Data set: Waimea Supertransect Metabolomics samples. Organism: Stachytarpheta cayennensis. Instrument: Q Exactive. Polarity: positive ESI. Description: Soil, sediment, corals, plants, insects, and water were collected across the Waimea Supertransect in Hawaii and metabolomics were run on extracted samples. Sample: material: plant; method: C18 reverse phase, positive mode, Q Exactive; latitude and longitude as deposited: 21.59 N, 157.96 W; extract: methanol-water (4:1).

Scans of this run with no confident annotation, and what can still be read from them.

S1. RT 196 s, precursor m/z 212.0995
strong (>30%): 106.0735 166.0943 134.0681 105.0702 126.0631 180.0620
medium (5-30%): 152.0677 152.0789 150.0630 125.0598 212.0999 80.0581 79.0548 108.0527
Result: Composition C11H15O4+; not identified further. What was isolated is the M+1 isotope of that ion.

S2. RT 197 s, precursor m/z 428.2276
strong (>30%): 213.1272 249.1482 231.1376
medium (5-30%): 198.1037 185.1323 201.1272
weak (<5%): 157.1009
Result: Tentatively Pteroside D, Cc1cc2c(c(C)c1CCOC1OC(CO)C(O)C(O)C1O)C(=O)C(C)(C)C2O or a related isomer (C21H30O8, [M+NH4]+). (p = 0.50).
Annotated peaks: m/z 157.1009 C12H13+; m/z 185.1323 C14H17+; m/z 198.1037 C14H14O+•; m/z 201.1272 C14H17O+; m/z 213.1272 C15H17O+; m/z 231.1376 C15H19O2+; m/z 249.1482 C15H21O3+
Candidates for C21H30O8 [M+NH4]+, with the chance of each: Pteroside D, Cc1cc2c(c(C)c1CCOC1OC(CO)C(O)C(O)C1O)C(=O)C(C)(C)C2O (0.31); Pteroside A, Cc1cc2c(c(C)c1CCOC1OC(CO)C(O)C(O)C1O)C(=O)C(C)(CO)C2 (0.24); Cc1cc2c(c(CO)c1CCOC1OC(CO)C(O)C(O)C1O)C(=O)C(C)C2C (0.04); none of these (0.41)

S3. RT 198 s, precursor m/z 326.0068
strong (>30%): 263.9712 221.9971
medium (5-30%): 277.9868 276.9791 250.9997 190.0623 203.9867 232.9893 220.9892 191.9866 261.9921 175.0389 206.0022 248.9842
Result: Reads as metal adduct ion. (p = 0.72)

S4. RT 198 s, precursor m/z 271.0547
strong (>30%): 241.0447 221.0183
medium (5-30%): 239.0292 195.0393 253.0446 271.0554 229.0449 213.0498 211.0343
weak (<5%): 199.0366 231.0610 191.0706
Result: Reads as metal adduct ion. (p = 0.52)

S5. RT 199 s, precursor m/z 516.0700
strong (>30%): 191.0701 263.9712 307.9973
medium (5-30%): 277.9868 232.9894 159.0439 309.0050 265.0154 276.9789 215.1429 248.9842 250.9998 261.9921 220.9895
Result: Reads as metal adduct ion. (p = 0.53)

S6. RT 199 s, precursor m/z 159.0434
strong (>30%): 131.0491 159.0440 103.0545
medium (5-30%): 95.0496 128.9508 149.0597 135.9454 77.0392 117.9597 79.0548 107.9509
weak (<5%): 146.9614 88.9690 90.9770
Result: Best ion formula, uncertain: C10H7O2+. (p = 0.76).
Annotated peaks: m/z 77.0392 C6H5+; m/z 103.0545 C8H7+; m/z 131.0491 C9H7O+; m/z 159.0440 precursor

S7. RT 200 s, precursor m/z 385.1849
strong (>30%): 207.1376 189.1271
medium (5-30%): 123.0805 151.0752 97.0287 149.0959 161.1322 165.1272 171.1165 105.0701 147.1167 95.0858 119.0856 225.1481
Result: Likely formula C19H28O8 ([M+H]+, ion C19H29O8+). (p = 0.75).
Annotated peaks: m/z 95.0858 C7H11+; m/z 97.0287 C5H5O2+; m/z 105.0701 C8H9+; m/z 119.0856 C9H11+; m/z 123.0805 C8H11O+; m/z 147.1167 C11H15+; m/z 149.0959 C10H13O+; m/z 151.0752 C9H11O2+; m/z 161.1322 C12H17+; m/z 165.1272 C11H17O+; m/z 171.1165 C13H15+; m/z 189.1271 C13H17O+; m/z 207.1376 C13H19O2+; m/z 225.1481 C13H21O3+

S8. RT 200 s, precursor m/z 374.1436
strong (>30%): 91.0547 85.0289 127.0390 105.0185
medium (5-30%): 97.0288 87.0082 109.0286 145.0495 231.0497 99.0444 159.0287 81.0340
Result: Tentatively O=C(O)CC(=O)OCC1OC(OCc2ccccc2)C(O)C(O)C1O or a related isomer (C16H20O9, [M+NH4]+). Likely class: Organooxygen compounds. (p = 0.56).
Annotated peaks: m/z 81.0340 C5H5O+; m/z 85.0289 C4H5O2+; m/z 87.0082 C3H3O3+; m/z 91.0547 C7H7+; m/z 97.0288 C5H5O2+; m/z 99.0444 C5H7O2+; m/z 105.0185 C3H5O4+; m/z 109.0286 C6H5O2+; m/z 127.0390 C6H7O3+; m/z 145.0495 C6H9O4+; m/z 159.0287 C6H7O5+; m/z 231.0497 C9H11O7+
Candidates for C16H20O9 [M+NH4]+, with the chance of each: O=C(O)CC(=O)OCC1OC(OCc2ccccc2)C(O)C(O)C1O (0.56); none of these (0.44)

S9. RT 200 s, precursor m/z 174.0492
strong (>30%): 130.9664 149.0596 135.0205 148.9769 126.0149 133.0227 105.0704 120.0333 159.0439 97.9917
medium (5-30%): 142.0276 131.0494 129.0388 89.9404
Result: Not annotated.

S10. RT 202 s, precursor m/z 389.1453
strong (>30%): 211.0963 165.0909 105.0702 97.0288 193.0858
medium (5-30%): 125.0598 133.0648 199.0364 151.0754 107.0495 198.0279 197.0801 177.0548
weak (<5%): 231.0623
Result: Likely formula C17H24O10 ([M+H]+, ion C17H25O10+). (p = 0.86).
Annotated peaks: m/z 97.0288 C5H5O2+; m/z 105.0702 C8H9+; m/z 107.0495 C7H7O+; m/z 125.0598 C7H9O2+; m/z 133.0648 C9H9O+; m/z 151.0754 C9H11O2+; m/z 165.0909 C10H13O2+; m/z 177.0548 C10H9O3+; m/z 193.0858 C11H13O3+; m/z 197.0801 C10H13O4+; m/z 211.0963 C11H15O4+

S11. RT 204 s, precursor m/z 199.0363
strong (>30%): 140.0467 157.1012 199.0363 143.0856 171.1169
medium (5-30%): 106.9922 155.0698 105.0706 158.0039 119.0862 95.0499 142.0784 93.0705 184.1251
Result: Best ion formula, uncertain: C10H8NaO3+. Possibly formed in the source.

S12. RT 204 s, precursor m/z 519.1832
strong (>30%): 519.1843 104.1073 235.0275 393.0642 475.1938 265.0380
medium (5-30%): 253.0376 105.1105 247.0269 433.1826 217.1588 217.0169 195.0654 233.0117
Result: Composition C24H32NaO11+; not identified further. This scan alone may not settle the call.

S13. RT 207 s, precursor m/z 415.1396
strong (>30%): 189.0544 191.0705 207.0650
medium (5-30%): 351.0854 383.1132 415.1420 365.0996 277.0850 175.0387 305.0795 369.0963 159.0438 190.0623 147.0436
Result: Best ion formula, uncertain: C22H23O8+. This ion alone may not settle the call. (p = 0.80).
Annotated peaks: m/z 147.0436 C9H7O2+; m/z 159.0438 C10H7O2+; m/z 175.0387 C10H7O3+; m/z 189.0544 C11H9O3+; m/z 190.0623 C11H10O3+•; m/z 191.0705 C11H11O3+; m/z 207.0650 C11H11O4+; m/z 369.0963 C20H17O7+; m/z 383.1132 C21H19O7+; m/z 415.1420 precursor

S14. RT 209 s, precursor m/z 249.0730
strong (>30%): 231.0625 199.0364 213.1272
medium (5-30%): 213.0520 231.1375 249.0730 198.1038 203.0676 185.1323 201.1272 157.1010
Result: Best ion formula, uncertain: C11H14NaO5+. This ion alone may not settle the call. (p = 0.88).
Annotated peaks: m/z 203.0676 C10H12NaO3+; m/z 231.0625 C11H12NaO4+; m/z 249.0730 precursor

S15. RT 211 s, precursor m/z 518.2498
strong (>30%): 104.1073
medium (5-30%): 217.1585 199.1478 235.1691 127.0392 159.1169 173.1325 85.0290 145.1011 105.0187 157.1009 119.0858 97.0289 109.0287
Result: Low-mass fragments fit 173.1325 C13H17+, 159.1169 C12H15+, 157.1009 C12H13+, 145.1011 C11H13+, 127.0392 C6H7O3+, 119.0858 C9H11+, 109.0287 C6H5O2+, 105.0187 C3H5O4+, 104.1073 C5H14NO+, 97.0289 C5H5O2+, 85.0290 C4H5O2+. Ranked ion formulas (unconfirmed): C26H36N3O8+, score 0.13; C24H41NO9P+, score 0.10.

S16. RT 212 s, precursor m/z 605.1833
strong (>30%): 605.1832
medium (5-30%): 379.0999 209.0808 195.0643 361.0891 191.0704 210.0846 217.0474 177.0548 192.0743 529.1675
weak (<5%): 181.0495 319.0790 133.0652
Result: Likely formula C27H34O14 ([M+Na]+, ion C27H34NaO14+). This scan alone may not settle the call. (p = 0.92).
Annotated peaks: m/z 133.0652 C9H9O+; m/z 177.0548 C10H9O3+; m/z 181.0495 C9H9O4+; m/z 191.0704 C11H11O3+; m/z 209.0808 C11H13O4+; m/z 217.0474 C10H10NaO4+; m/z 319.0790 C14H16NaO7+; m/z 361.0891 C16H18NaO8+; m/z 379.0999 C16H20NaO9+; m/z 529.1675 C25H30NaO11+; m/z 605.1832 precursor

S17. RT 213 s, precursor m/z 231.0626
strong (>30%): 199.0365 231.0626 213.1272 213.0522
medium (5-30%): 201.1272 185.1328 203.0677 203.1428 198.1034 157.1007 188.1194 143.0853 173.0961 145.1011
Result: Likely formula C11H12O4 ([M+Na]+, ion C11H12NaO4+). (p = 0.85).
Annotated peaks: m/z 199.0365 C10H8NaO3+; m/z 203.0677 C10H12NaO3+; m/z 213.0522 C11H10NaO3+; m/z 231.0626 precursor

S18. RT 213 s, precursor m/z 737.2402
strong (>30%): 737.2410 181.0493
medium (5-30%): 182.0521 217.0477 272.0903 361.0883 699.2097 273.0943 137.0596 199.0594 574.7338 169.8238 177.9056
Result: Likely formula C36H42O15 ([M+Na]+, ion C36H42NaO15+). Likely class: Lignan glycosides. (p = 0.81).
Annotated peaks: m/z 137.0596 C8H9O2+; m/z 181.0493 C9H9O4+; m/z 199.0594 C9H11O5+; m/z 217.0477 C10H10NaO4+; m/z 272.0903 C12H16O7+•; m/z 273.0943 C10H18NaO7+; m/z 737.2410 precursor

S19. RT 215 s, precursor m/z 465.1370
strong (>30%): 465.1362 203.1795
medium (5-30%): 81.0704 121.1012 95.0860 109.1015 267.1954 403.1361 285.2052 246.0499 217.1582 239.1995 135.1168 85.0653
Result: Low-mass fragments fit 135.1168 C10H15+, 121.1012 C9H13+, 109.1015 C8H13+, 95.0860 C7H11+, 85.0653 C5H9O+, 81.0704 C6H9+.

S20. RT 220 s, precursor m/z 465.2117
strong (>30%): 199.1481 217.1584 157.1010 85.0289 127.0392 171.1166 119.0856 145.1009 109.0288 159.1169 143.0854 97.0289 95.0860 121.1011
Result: Ranked ion formulas (unconfirmed): C24H33O9+, score 0.90. Top candidate: [M+H]+ of C24H32O9. If C24H33O9+: main product ions: 217.1584 C15H21O+, 199.1481 C15H19+, 171.1166 C13H15+, 159.1169 C12H15+, 157.1010 C12H13+, 145.1009 C11H13+, 143.0854 C11H11+, 127.0392 C6H7O3+, 121.1011 C9H13+, 119.0856 C9H11+, 109.0288 C6H5O2+, 97.0289 C5H5O2+, 95.0860 C7H11+, 85.0289 C4H5O2+.

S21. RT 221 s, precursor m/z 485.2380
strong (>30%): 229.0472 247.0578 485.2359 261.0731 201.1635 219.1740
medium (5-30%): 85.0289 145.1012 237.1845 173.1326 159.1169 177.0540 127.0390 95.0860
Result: Composition C24H37O10+; not identified further. This ion alone may not settle the call. (p = 0.93).
Annotated peaks: m/z 85.0289 C4H5O2+; m/z 95.0860 C7H11+; m/z 127.0390 C6H7O3+; m/z 145.1012 C11H13+; m/z 159.1169 C12H15+; m/z 173.1326 C13H17+; m/z 177.0540 C10H9O3+; m/z 201.1635 C15H21+; m/z 219.1740 C15H23O+; m/z 237.1845 C15H25O2+; m/z 485.2359 precursor

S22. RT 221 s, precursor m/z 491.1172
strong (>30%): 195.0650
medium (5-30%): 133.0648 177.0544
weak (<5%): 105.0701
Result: Best ion formula, uncertain: C23H23O12+. This ion alone may not settle the call. (p = 0.86).
Annotated peaks: m/z 105.0701 C8H9+; m/z 133.0648 C9H9O+; m/z 177.0544 C10H9O3+; m/z 195.0650 C10H11O4+

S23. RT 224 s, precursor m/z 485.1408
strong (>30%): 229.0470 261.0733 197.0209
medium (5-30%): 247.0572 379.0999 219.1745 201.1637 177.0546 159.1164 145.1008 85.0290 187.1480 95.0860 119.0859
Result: Low-mass fragments fit 119.0859 C9H11+, 95.0860 C7H11+, 85.0290 C4H5O2+.

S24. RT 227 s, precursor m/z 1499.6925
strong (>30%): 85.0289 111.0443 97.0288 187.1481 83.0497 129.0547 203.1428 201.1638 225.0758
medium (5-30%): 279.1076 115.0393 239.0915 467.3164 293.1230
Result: Low-mass fragments fit 129.0547 C6H9O3+, 115.0393 C5H7O3+, 111.0443 C6H7O2+, 97.0288 C5H5O2+, 85.0289 C4H5O2+, 83.0497 C5H7O+.

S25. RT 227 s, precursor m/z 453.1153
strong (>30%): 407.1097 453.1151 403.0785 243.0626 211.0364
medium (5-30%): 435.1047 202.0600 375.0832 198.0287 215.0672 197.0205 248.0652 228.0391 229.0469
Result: Reads as metal adduct ion. (p = 0.51)

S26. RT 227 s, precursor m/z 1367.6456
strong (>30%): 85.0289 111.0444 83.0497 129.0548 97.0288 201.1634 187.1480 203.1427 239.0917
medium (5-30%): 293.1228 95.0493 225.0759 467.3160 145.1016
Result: Best ion formula, uncertain: C64H103O31+. (p = 0.86).
Annotated peaks: m/z 83.0497 C5H7O+; m/z 85.0289 C4H5O2+; m/z 95.0493 C6H7O+; m/z 97.0288 C5H5O2+; m/z 111.0444 C6H7O2+; m/z 129.0548 C6H9O3+; m/z 145.1016 C11H13+; m/z 187.1480 C14H19+; m/z 201.1634 C15H21+; m/z 203.1427 C14H19O+; m/z 225.0759 C11H13O5+; m/z 239.0917 C12H15O5+; m/z 293.1228 C12H21O8+; m/z 467.3160 C30H43O4+

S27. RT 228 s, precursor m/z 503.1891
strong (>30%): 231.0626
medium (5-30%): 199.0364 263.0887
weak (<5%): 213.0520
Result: Best ion formula, uncertain: C24H32NaO10+. (p = 0.80).
Annotated peaks: m/z 199.0364 C10H8NaO3+; m/z 213.0520 C11H10NaO3+; m/z 231.0626 C11H12NaO4+; m/z 263.0887 C12H16NaO5+

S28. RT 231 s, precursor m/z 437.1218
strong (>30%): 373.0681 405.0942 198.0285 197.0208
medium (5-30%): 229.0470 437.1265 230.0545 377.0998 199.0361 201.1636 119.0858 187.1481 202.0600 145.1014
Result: Likely formula C22H22O8 ([M+Na]+, ion C22H22NaO8+). (p = 0.90).
Annotated peaks: m/z 119.0858 C9H11+; m/z 145.1014 C11H13+; m/z 187.1481 C14H19+; m/z 197.0208 C10H6NaO3+; m/z 198.0285 C10H7NaO3+•; m/z 199.0361 C10H8NaO3+; m/z 229.0470 C11H10NaO4+; m/z 230.0545 C11H11NaO4+•; m/z 377.0998 C20H18NaO6+; m/z 405.0942 C21H18NaO7+

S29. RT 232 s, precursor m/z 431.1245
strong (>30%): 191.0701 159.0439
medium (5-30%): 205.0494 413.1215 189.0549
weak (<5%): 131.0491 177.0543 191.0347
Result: Probably not a sample metabolite as such: calcium adduct ion, CaC17H29NO7S+. (p = 0.51)
